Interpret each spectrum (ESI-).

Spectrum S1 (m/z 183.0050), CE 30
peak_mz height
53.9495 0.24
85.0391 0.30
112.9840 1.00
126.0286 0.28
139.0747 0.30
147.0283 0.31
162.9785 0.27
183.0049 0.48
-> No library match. No confident formula. Losses from the precursor: HCl to 147.0283. By mass alone: 85.0391 C3H5N2O-. tR 2.4 min.

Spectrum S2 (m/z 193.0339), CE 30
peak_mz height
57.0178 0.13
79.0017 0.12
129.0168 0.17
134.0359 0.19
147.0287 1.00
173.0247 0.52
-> Ion formula probably C6H9O7-. tR 2.4 min.

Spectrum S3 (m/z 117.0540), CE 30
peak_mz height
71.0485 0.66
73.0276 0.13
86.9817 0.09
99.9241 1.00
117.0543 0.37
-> Composition C5H9O3-; not identified further. The spectrum may be mixed. tR 2.5 min.

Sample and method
Mass spectrometer: Thermo Q Exactive Plus Orbitrap
Run type: pooled QC
Method: HILIC, negative mode
Run details: material: Jejunum
Dataset: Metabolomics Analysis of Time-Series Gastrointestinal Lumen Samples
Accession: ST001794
